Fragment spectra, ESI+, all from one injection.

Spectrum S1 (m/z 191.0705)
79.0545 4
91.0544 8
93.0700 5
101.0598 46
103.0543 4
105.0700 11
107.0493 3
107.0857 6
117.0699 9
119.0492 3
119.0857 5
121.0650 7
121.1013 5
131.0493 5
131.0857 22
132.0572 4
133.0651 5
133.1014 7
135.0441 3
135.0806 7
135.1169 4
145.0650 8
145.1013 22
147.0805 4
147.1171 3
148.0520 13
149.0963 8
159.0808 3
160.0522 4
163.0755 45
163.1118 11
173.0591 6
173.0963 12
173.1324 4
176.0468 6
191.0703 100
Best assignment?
Ion formula C11H11O3+; adduct and structure open. (p = 1.00). It comes off at 5.4 min.
Fragment ions: 191.0703: C11H11O3+ precursor; 176.0468: C10H8O3+•; 173.0591: C11H9O2+ (loss of H2O); 163.0755: C10H11O2+ (loss of CO); 148.0520: C9H8O2+•; 147.0805: C10H11O+ (loss of CO2); 145.0650: C10H9O+ (loss of CH2O2); 135.0806: C9H11O+ (loss of C2O2); 135.0441: C8H7O2+ (loss of C3H4O); 133.0651: C9H9O+ (loss of C2H2O2); 131.0493: C9H7O+ (loss of C2H4O2); 121.0650: C8H9O+ (loss of C3H2O2); 119.0857: C9H11+ (loss of C2O3); 119.0492: C8H7O+ (loss of C3H4O2); 117.0699: C9H9+ (loss of C2H2O3); 107.0857: C8H11+ (loss of C3O3); 107.0493: C7H7O+ (loss of C4H4O2); 105.0700: C8H9+ (loss of C3H2O3); 103.0543: C8H7+ (loss of C3H4O3); 93.0700: C7H9+ (loss of C4H2O3); 91.0544: C7H7+; 79.0545: C6H7+

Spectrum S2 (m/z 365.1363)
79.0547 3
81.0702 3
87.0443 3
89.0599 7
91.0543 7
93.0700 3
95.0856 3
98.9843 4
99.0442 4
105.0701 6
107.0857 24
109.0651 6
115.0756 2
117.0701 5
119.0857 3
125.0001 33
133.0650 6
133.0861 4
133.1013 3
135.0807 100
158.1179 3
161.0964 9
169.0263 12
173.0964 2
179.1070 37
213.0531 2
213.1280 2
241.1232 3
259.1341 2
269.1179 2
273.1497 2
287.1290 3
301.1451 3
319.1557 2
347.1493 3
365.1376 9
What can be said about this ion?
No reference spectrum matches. Candidate ion formulas, none certain: C15H26O8P+ 0.51; C20H22NaO5+ 0.21. If right, neutral C15H25O8P, [M+H]+. If C15H26O8P+: main product ions: 179.1070 C11H15O2+, 169.0263 C4H10O5P+, 161.0964 C11H13O+, 135.0807 C9H11O+, 133.0650 C9H9O+, 125.0001 C2H6O4P+, 117.0701 C9H9+, 109.0651 C7H9O+, 107.0857 C8H11+, 105.0701 C8H9+, 98.9843 H4O4P+, 91.0543 C7H7+, 89.0599 C4H9O2+. It comes off at 5.6 min.

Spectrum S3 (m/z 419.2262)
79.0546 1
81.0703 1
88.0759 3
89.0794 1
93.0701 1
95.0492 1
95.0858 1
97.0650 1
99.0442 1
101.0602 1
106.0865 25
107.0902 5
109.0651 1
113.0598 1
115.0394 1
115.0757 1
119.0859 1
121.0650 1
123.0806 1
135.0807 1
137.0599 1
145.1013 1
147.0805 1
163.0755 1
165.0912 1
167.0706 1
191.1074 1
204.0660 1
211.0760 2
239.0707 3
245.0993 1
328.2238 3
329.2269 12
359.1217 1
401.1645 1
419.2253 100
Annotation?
Ion formula C18H36NaO9+; adduct and structure open. This ion alone may not settle the call. It comes off at 5.7 min.

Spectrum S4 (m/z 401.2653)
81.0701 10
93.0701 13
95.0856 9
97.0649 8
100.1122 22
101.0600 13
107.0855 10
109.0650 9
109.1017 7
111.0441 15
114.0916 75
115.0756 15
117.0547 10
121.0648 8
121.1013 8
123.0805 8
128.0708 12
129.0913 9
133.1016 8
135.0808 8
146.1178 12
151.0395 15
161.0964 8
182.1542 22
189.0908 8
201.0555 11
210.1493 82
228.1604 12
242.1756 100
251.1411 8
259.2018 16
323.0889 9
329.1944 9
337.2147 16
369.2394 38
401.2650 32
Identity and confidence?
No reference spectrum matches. Candidate ion formulas, none certain: C20H37N2O6+ 0.68. If right, neutral C20H36N2O6, [M+H]+. If C20H37N2O6+: main product ions: 369.2394 C19H33N2O5+, 259.2018 C13H27N2O3+, 242.1756 C13H24NO3+, 228.1604 C12H22NO3+, 210.1493 C12H20NO2+, 201.0555 C12H9O3+, 189.0908 C12H13O2+, 182.1542 C11H20NO+, 161.0964 C11H13O+, 151.0395 C8H7O3+, 146.1178 C7H16NO2+, 135.0808 C9H11O+, 129.0913 C7H13O2+, 128.0708 C6H10NO2+, 123.0805 C8H11O+, 121.1013 C9H13+, 121.0648 C8H9O+, 117.0547 C5H9O3+, 115.0756 C6H11O2+, 114.0916 C6H12NO+, 111.0441 C6H7O2+, 109.1017 C8H13+, 109.0650 C7H9O+, 107.0855 C8H11+, 101.0600 C5H9O2+, 100.1122 C6H14N+, 97.0649 C6H9O+, 95.0856 C7H11+, 93.0701 C7H9+, 81.0701 C6H9+. Losses from the precursor: CH4O to 369.2394. It comes off at 6.4 min.

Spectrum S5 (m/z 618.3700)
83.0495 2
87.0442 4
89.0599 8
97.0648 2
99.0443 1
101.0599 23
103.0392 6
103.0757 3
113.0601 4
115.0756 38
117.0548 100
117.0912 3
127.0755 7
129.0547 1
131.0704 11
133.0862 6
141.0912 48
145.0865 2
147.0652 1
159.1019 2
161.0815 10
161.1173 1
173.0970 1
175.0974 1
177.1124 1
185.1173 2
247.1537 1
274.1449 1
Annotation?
C27H56NO14+; most likely C27H52O14 as [M+NH4]+. No structure assigned. (p = 0.89). It comes off at 6.9 min.
Ranked candidates for C27H52O14 [M+NH4]+: 0.27 C=COCCOCCOCCOCCOCCOCCOCCOCCOCCOCCOCCOCC(=O)OC; 0.08 C=COCCOCCOCCOCCOCCOCCOCCOCCOCCOCCOCCOCCC(=O)O; 0.05 CCCC(=O)OCCOCCOCCOCCOCCOCCOCCOCCOCCOCCOCC(=O)OC; 0.60 none of these
Fragment ions: 161.0815: C7H13O4+; 141.0912: C8H13O2+; 131.0704: C6H11O3+; 127.0755: C7H11O2+; 117.0548: C5H9O3+; 115.0756: C6H11O2+; 103.0392: C4H7O3+; 101.0599: C5H9O2+; 89.0599: C4H9O2+; 87.0442: C4H7O2+

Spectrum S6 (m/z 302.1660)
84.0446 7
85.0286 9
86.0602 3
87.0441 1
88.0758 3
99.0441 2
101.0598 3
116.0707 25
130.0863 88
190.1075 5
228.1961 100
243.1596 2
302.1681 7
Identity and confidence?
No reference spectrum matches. No confident formula. Low-mass fragments fit 85.0286 C4H5O2+, 84.0446 C4H6NO+. It comes off at 7.2 min.

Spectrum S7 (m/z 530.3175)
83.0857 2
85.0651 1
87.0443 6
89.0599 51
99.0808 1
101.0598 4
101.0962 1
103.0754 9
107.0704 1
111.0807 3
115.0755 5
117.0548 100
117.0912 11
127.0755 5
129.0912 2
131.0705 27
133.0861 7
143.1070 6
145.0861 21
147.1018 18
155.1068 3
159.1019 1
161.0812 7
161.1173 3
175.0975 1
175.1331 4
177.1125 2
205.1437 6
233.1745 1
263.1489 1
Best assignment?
C23H48NO12+; most likely C23H44O12 as [M+NH4]+. No structure assigned. Class: Carboxylic acids and derivatives. (p = 0.88). It comes off at 7.2 min.
Ranked candidates: 0.16 COC(=O)COCCOCCOCCOCCOCCOCCOCCOCC(=O)OC(C)(C)C as [M+NH4]+; 0.08 CCOC(=O)CCOCCOCCOCCOCCOCCOCCOCCOCCC(=O)OC as [M+NH4]+; 0.06 NCCOCCOCCOCCOCCOCCOCCOCCOCCOCCOCCC(=O)O as [M+H]+; 0.05 COC(=O)COCCOCCOCCOCCOCCOCCOCCOCCOCCOCCN as [M+H]+; 0.03 C=COCCOCCOCCOCCOCCOCCOCCOCCOCCOCC(=O)OC as [M+NH4]+; 0.62 none of these
Fragment ions: 205.1437: C10H21O4+; 161.0812: C7H13O4+; 147.1018: C7H15O3+; 145.0861: C7H13O3+; 143.1070: C8H15O2+; 131.0705: C6H11O3+; 127.0755: C7H11O2+; 117.0912: C6H13O2+; 117.0548: C5H9O3+; 115.0755: C6H11O2+; 103.0754: C5H11O2+; 89.0599: C4H9O2+; 87.0443: C4H7O2+

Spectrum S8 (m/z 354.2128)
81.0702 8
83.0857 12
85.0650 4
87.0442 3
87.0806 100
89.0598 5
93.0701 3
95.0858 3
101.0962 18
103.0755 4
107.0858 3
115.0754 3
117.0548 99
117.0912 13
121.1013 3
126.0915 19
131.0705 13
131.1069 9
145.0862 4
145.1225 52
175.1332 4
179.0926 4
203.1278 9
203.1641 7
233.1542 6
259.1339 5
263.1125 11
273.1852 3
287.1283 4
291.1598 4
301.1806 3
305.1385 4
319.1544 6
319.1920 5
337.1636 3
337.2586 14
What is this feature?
Tentative composition C15H32NO8+. This spectrum alone may not be enough to confirm it. (p = 0.65). It comes off at 7.6 min.
Fragment ions: 203.1641: C11H23O3+; 203.1278: C10H19O4+; 179.0926: C7H15O5+; 145.1225: C8H17O2+; 131.1069: C7H15O2+; 131.0705: C6H11O3+; 126.0915: C7H12NO+; 117.0912: C6H13O2+; 117.0548: C5H9O3+; 101.0962: C6H13O+; 89.0598: C4H9O2+; 87.0806: C5H11O+; 83.0857: C6H11+; 81.0702: C6H9+

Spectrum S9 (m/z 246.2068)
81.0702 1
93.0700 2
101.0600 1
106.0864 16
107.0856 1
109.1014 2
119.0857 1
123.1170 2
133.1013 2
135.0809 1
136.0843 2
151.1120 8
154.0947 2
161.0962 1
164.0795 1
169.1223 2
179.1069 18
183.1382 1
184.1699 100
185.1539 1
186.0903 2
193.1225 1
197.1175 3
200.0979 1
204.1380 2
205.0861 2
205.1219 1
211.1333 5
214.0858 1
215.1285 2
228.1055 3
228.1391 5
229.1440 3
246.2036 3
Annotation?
Tentatively N-[2-(2-hydroxyethoxy)ethyl]nonanamide, CCCCCCCCC(=O)NCCOCCO (C13H27NO3, [M+H]+). (p = 0.66). It comes off at 7.6 min.
Ranked candidates for C13H27NO3 [M+H]+: 0.66 N-[2-(2-hydroxyethoxy)ethyl]nonanamide, CCCCCCCCC(=O)NCCOCCO; 0.08 N-[2-(2-hydroxyethoxy)ethyl]-7-methyloctanamide, CC(C)CCCCCC(=O)NCCOCCO; 0.26 none of these
Fragment ions: 184.1699: C11H22NO+ (loss of C2H6O2); 151.1120: C10H15O+ (loss of C3H13NO2); 106.0864: C4H12NO2+

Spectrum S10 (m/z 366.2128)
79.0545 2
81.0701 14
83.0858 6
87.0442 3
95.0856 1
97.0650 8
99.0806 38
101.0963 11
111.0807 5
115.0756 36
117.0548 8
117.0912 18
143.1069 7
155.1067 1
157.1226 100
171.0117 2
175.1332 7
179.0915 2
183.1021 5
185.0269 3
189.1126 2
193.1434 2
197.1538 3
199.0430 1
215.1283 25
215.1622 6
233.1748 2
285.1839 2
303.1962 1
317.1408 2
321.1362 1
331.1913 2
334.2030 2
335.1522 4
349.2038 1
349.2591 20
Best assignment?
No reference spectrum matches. Candidate ion formulas, none certain: C16H32NO8+ 0.69. If right, neutral C16H28O8, [M+NH4]+. If C16H32NO8+: main product ions: 215.1283 C11H19O4+, 183.1021 C10H15O3+, 175.1332 C9H19O3+, 157.1226 C9H17O2+, 143.1069 C8H15O2+, 117.0912 C6H13O2+, 117.0548 C5H9O3+, 115.0756 C6H11O2+, 111.0807 C7H11O+, 101.0963 C6H13O+, 99.0806 C6H11O+, 97.0650 C6H9O+, 83.0858 C6H11+, 81.0701 C6H9+. It comes off at 8.3 min.

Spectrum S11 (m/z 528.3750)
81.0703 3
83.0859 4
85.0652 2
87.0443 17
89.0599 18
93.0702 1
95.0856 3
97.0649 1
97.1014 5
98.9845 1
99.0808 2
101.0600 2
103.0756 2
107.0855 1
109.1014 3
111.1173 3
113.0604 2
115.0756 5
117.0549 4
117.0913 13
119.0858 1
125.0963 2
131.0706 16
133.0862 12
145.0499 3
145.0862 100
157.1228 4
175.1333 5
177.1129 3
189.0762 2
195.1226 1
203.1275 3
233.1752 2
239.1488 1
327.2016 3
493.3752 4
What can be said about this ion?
C25H54NO10+; most likely C25H50O10 as [M+NH4]+. No structure assigned. (p = 0.81). It comes off at 9.0 min.
Fragment ions: 175.1333: C9H19O3+; 145.0862: C7H13O3+; 131.0706: C6H11O3+; 117.0913: C6H13O2+; 117.0549: C5H9O3+; 115.0756: C6H11O2+; 97.1014: C7H13+; 89.0599: C4H9O2+; 87.0443: C4H7O2+

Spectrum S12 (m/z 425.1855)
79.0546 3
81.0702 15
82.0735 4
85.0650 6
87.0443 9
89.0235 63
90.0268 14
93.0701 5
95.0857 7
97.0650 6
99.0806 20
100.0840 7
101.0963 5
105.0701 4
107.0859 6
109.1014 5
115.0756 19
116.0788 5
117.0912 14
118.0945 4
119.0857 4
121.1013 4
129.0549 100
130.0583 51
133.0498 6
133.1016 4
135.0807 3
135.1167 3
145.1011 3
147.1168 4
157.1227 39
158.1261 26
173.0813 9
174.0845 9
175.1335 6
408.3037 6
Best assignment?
C17H30NO11+; most likely C17H26O11 as [M+NH4]+. No structure assigned. What was isolated is the M+1 isotope of that ion. (p = 0.72). It comes off at 9.2 min.

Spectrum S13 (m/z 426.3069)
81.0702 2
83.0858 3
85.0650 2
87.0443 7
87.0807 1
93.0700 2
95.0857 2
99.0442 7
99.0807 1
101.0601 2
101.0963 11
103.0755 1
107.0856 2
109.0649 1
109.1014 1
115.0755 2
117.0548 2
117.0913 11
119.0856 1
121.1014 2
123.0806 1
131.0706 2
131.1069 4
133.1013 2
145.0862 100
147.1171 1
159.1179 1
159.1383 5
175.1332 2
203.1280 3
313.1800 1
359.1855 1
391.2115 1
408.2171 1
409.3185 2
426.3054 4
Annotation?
C20H44NO8+; most likely C20H40O8 as [M+NH4]+. No structure assigned. A better scan would help confirm this. (p = 0.80). It comes off at 9.2 min.
Ranked candidates for C20H40O8 [M+NH4]+: 0.10 COC(=O)CCCCCCCCOCCOCCOCCOCCOCCO (in silico); 0.90 none of these
Fragment ions: 426.3054: C20H44NO8+ precursor; 159.1383: C9H19O2+; 145.0862: C7H13O3+; 131.1069: C7H15O2+; 117.0913: C6H13O2+; 101.0963: C6H13O+; 99.0442: C5H7O2+; 87.0443: C4H7O2+

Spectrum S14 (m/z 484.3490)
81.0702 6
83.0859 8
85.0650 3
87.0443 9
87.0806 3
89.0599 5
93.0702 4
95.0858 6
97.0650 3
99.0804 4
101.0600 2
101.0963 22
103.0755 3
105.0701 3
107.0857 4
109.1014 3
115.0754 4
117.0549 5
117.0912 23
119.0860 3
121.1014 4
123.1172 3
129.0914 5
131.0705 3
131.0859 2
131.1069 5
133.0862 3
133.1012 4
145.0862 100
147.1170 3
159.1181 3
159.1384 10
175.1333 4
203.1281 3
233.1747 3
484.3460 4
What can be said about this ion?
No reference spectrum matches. Candidate ion formulas, none certain: C23H50NO9+ 0.61. If right, neutral C23H46O9, [M+NH4]+. If C23H50NO9+: assigned ions: 175.1333 C9H19O3+, 159.1384 C9H19O2+, 145.0862 C7H13O3+, 131.1069 C7H15O2+, 129.0914 C7H13O2+, 117.0912 C6H13O2+, 117.0549 C5H9O3+, 115.0754 C6H11O2+, 107.0857 C8H11+, 101.0963 C6H13O+, 95.0858 C7H11+, 89.0599 C4H9O2+, 87.0443 C4H7O2+, 83.0859 C6H11+, 81.0702 C6H9+. It comes off at 9.7 min.

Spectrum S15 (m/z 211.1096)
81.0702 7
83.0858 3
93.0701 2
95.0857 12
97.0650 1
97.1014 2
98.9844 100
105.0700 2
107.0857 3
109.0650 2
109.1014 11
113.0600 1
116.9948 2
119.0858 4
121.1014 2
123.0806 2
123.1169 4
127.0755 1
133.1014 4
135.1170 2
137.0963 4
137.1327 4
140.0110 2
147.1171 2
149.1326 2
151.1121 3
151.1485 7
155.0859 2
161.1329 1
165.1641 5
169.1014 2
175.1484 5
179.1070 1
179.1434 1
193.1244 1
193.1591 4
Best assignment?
[M+H]+ of C8H19O4P; a weak lead is Di-n-butyl phosphate, CCCCOP(=O)(O)OCCCC or something close to it. Class: Organic phosphoric acids and derivatives. (p = 0.50). It comes off at 10.2 min.
Ranked candidates for C8H19O4P [M+H]+: 0.36 Di-n-butyl phosphate, CCCCOP(=O)(O)OCCCC; 0.64 none of these
Fragment ions: 109.1014: C8H13+; 98.9844: H4O4P+; 95.0857: C7H11+; 81.0702: C6H9+

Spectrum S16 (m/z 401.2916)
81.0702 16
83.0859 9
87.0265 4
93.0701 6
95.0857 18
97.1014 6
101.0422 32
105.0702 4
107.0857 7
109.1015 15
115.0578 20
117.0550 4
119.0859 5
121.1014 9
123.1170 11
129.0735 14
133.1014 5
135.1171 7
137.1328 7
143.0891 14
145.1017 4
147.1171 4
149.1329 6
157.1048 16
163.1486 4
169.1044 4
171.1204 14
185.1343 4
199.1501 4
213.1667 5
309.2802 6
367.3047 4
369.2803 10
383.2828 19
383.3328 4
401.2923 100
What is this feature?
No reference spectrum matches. No confident formula. Losses from the precursor: H2S to 367.3047. Low-mass fragments fit 163.1486 C12H19+, 149.1329 C11H17+, 147.1171 C11H15+, 145.1017 C11H13+, 137.1328 C10H17+, 135.1171 C10H15+, 123.1170 C9H15+, 121.1014 C9H13+, 119.0859 C9H11+, 117.0550 C5H9O3+, 109.1015 C8H13+, 107.0857 C8H11+, 105.0702 C8H9+, 97.1014 C7H13+, 95.0857 C7H11+, 93.0701 C7H9+, 83.0859 C6H11+, 81.0702 C6H9+. It comes off at 11.7 min.

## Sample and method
Source given for the study: environmental samples
Acquired on: Q Exactive
Preparation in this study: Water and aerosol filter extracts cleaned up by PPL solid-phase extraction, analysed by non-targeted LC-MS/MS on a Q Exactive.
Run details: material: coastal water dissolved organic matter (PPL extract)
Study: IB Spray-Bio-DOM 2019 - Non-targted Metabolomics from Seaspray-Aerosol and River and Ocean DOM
